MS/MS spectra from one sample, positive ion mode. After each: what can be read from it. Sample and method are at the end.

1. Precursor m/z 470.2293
- [129.139,5] C7H17N2+
- [135.044,7] C8H7O2+
- [145.028,6] C9H5O2+
- [146.166,5] C7H20N3+
- [163.039,97] C9H7O3+
- [164.042,11]
- [220.097,100] C12H14NO3+
- [221.100,14]
- [237.124,14] C12H17N2O3+
- [291.171,44] C16H23N2O3+
- [292.174,9]
- [308.197,87] C16H26N3O3+
- [309.200,19]
- [470.229,15] precursor
ID: Tentatively NCCCN(CCCCNC(=O)C=Cc1ccc(O)c(O)c1)C(=O)C=Cc1ccc(O)c(O)c1 or a related isomer (C25H31N3O6, [M+H]+). Elutes at 203 s.
Ranked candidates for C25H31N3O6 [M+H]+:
  0.30 Di-caffeoyl-spermidine, O=C(C=Cc1ccc(O)c(O)c1)NCCCCNCCCNC(=O)C=Cc1ccc(O)c(O)c1
  0.11 NCCCCN(CCCNC(=O)C=Cc1ccc(O)c(O)c1)C(=O)C=Cc1ccc(O)c(O)c1
  0.06 NCCCN(CCCCNC(=O)C=Cc1ccc(O)c(O)c1)C(=O)C=Cc1ccc(O)c(O)c1
  0.53 none of these

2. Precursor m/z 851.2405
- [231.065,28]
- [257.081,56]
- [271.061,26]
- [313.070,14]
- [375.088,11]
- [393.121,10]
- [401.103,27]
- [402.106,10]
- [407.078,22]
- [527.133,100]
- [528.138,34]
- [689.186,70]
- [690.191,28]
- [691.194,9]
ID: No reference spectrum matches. No formula scored well. Mass differences fit C6H10O5 to 689.186, C12H20O10 to 527.133. Elutes at 255 s.

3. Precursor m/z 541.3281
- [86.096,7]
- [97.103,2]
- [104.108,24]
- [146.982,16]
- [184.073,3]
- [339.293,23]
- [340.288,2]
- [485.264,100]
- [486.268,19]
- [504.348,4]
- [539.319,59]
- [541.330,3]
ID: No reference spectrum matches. No formula scored well. Mass differences fit C4H8 to 485.264. Low-mass fragments fit 104.108 C5H14NO+, 86.096 C5H12N+. Often a marker: 104.108 (choline); isomers are possible. Elutes at 432 s.

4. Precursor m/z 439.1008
- [117.031,7] C6H6NaO+
- [135.045,13] C8H7O2+
- [145.027,10] C9H5O2+
- [163.039,81] C9H7O3+
- [164.041,13]
- [218.992,8]
- [237.008,13]
- [237.074,23] C10H14NaO5+
- [255.016,21]
- [259.059,7] C14H11O5+
- [273.028,33]
- [439.101,100] precursor
ID: Ion formula probably C21H20NaO9+. Elutes at 269 s.
Ranked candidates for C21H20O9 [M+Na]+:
  0.09 O=C(C=Cc1ccc(O)c(O)c1)OCC(CO)OC(=O)C=Cc1ccc(O)c(O)c1
  0.04 O=C(C=Cc1ccc(O)c(O)c1)OCC(O)COC(=O)C=Cc1ccc(O)c(O)c1
  0.87 none of these

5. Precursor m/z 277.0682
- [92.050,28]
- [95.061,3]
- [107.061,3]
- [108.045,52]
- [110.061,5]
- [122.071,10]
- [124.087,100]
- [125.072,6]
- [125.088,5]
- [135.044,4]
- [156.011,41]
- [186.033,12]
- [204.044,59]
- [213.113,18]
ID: The ion is C12H14NaO6+. This ion alone may not settle the call. Some main peaks are unassigned, so the spectrum may be mixed. Elutes at 176 s.

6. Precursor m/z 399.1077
- [81.071,3]
- [117.033,4] C8H5O+
- [121.101,3]
- [135.044,15] C8H7O2+
- [135.118,5]
- [136.044,3]
- [145.029,12] C9H5O2+
- [149.133,3]
- [163.039,100] C9H7O3+
- [164.042,18]
- [263.235,4]
- [281.248,5]
- [313.070,6] C17H13O6+
- [367.088,5]
ID: Ion formula probably C21H19O8+. Elutes at 272 s.
Ranked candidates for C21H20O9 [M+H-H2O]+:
  0.22 O=C(C=Cc1ccc(O)c(O)c1)OCC(O)COC(=O)C=Cc1ccc(O)c(O)c1
  0.78 none of these

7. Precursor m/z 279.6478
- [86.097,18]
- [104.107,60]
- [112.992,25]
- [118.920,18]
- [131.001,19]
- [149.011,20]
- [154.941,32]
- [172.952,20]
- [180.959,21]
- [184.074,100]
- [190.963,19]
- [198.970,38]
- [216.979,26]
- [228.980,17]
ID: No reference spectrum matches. No formula scored well. Elutes at 409 s.

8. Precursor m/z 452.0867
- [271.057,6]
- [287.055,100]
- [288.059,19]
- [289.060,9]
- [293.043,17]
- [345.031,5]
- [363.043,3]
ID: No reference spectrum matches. Tentative formulas, best first: C21H20NNaO7P+ 0.13. Elutes at 235 s.

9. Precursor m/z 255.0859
- [89.039,4] C7H5+
- [107.049,4]
- [117.034,16] C8H5O+
- [135.044,43] C8H7O2+
- [136.047,4]
- [145.029,24] C9H5O2+
- [163.039,100] C9H7O3+
- [164.042,10]
ID: Tentatively O=C(C=Cc1ccc(O)c(O)c1)OCC(O)CO (C12H14O6, [M+H]+). Elutes at 177 s.
Ranked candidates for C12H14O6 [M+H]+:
  0.60 O=C(C=Cc1ccc(O)c(O)c1)OCC(O)CO
  0.13 O=C(C=Cc1ccc(O)c(O)c1)OC(CO)CO
  0.27 none of these

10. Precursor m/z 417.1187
- [117.034,2]
- [135.044,10] C8H7O2+
- [145.028,9] C9H5O2+
- [163.039,100] C9H7O3+
- [164.042,10]
- [237.076,6] C12H13O5+
ID: Tentatively O=C(C=Cc1ccc(O)c(O)c1)OCC(O)COC(=O)C=Cc1ccc(O)c(O)c1 or a related isomer (C21H20O9, [M+H]+). Elutes at 270 s.
Ranked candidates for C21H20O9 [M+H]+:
  0.31 O=C(C=Cc1ccc(O)c(O)c1)OCC(O)COC(=O)C=Cc1ccc(O)c(O)c1
  0.14 O=C(C=Cc1ccc(O)c(O)c1)OCC(CO)OC(=O)C=Cc1ccc(O)c(O)c1
  0.55 none of these

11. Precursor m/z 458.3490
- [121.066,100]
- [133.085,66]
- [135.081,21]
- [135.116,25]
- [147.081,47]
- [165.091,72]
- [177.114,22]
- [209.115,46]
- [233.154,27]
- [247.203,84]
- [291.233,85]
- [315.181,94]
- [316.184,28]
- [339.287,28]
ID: Ion formula probably C25H48NO6+. A better scan would help confirm this. Elutes at 460 s.

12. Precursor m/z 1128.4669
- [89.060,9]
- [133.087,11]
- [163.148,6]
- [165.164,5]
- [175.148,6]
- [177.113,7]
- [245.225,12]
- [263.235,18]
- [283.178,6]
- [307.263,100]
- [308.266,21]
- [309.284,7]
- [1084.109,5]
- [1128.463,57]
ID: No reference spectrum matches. No formula scored well. Low-mass fragments fit 163.148 C12H19+, 89.060 C4H9O2+. Elutes at 744 s.

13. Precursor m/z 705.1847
- [127.039,6] C6H7O3+
- [145.050,13] C6H9O4+
- [163.060,17] C6H11O5+
- [185.042,3]
- [198.098,2]
- [203.053,6] C6H12NaO6+
- [281.071,3]
- [325.111,4]
- [360.151,4]
- [362.098,2]
- [365.106,100] C12H22NaO11+
- [366.110,11]
- [543.129,7]
- [705.186,20] precursor
ID: Likely formula C27H38O20 ([M+Na]+, ion C27H38NaO20+). A better scan would help confirm this. Elutes at 15 s.

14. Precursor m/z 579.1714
- [163.039,3]
- [257.081,12] C15H13O4+
- [271.060,100] C15H11O5+
- [272.064,20]
- [273.067,3]
- [433.112,7] C21H21O10+
ID: Tentatively Isorhoifolin, CC1OC(OCC2OC(Oc3cc(O)c4c(=O)cc(-c5ccc(O)cc5)oc4c3)C(O)C(O)C2O)C(O)C(O)C1O or a related isomer (C27H30O14, [M+H]+). Elutes at 240 s.
Ranked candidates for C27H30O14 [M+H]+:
  0.66 Isorhoifolin, CC1OC(OCC2OC(Oc3cc(O)c4c(=O)cc(-c5ccc(O)cc5)oc4c3)C(O)C(O)C2O)C(O)C(O)C1O
  0.34 none of these

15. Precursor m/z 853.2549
- [231.065,17] C13H11O4+
- [257.081,100] C15H13O4+
- [258.084,18]
- [273.076,4]
- [283.060,4] C16H11O5+
- [377.102,9] C22H17O6+
- [391.081,3]
- [403.118,13] C24H19O6+
- [404.122,4]
- [409.092,6] C22H17O8+
- [419.132,5] C21H23O9+
- [521.144,3]
- [529.151,9] C30H25O9+
- [530.154,3]
ID: Likely formula C42H44O19 ([M+H]+, ion C42H45O19+). Elutes at 239 s.

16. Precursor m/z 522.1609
- [106.029,17]
- [124.039,36]
- [127.040,5] C6H7O3+
- [135.044,6] C8H7O2+
- [145.029,7] C9H5O2+
- [163.039,100] C9H7O3+
- [164.042,12]
- [237.077,11] C12H13O5+
- [250.072,21] C12H12NO5+
- [251.079,4]
- [268.082,75] C12H14NO6+
- [269.085,10]
- [430.113,24] C21H20NO9+
- [431.121,7]
ID: Ion formula probably C24H28NO12+. Elutes at 219 s.

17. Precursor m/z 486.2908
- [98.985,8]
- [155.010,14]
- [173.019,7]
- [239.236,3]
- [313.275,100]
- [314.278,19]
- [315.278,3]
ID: Ion formula probably C22H46O9P+. The selected precursor is its M+1 isotope peak. Elutes at 429 s.

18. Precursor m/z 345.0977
- [147.042,2]
- [149.134,4]
- [168.006,5]
- [169.012,7]
- [301.067,3]
- [314.042,5]
- [315.048,6]
- [329.065,6] C17H13O7+
- [330.074,100] C17H14O7+•
- [331.075,21]
- [332.081,4]
- [345.099,32] precursor
ID: Tentatively Cirsilineol, COc1cc(-c2cc(=O)c3c(O)c(OC)c(OC)cc3o2)ccc1O or a related isomer (C18H16O7, [M+H]+). A better scan would help confirm this. Elutes at 332 s.
Ranked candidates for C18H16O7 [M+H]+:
  0.36 Cirsilineol, COc1cc(-c2cc(=O)c3c(O)c(OC)c(OC)cc3o2)ccc1O
  0.22 Eupatorin, COc1ccc(-c2cc(=O)c3c(O)c(OC)c(OC)cc3o2)cc1O
  0.42 none of these

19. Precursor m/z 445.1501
- [117.033,3]
- [145.028,36] C9H5O2+
- [146.029,4]
- [149.061,6]
- [177.054,100] C10H9O3+
- [178.058,13]
- [251.089,4]
ID: Tentatively Diferuloyl glycerol, COc1cc(C=CC(=O)OCC(O)COC(=O)C=Cc2ccc(O)c(OC)c2)ccc1O (C23H24O9, [M+H]+). Elutes at 312 s.
Ranked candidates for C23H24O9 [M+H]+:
  0.61 Diferuloyl glycerol, COc1cc(C=CC(=O)OCC(O)COC(=O)C=Cc2ccc(O)c(OC)c2)ccc1O
  0.26 1,2-diferuloyl-glycerol, COc1cc(C=CC(=O)OCC(CO)OC(=O)C=Cc2ccc(O)c(OC)c2)ccc1O
  0.13 none of these

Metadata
Source given for the study: food metagenome
Instrument: maXis
Food category: food_source_plant
Extract: ethanol-water (19:1)
Material: Mixed_seeds
Method: C18 reverse phase UHPLC, ESI positive, Bruker maXis impact HD
Setting: solid material, frozen
Project: GFOP - Food - Beverage - Data set 1
Keywords: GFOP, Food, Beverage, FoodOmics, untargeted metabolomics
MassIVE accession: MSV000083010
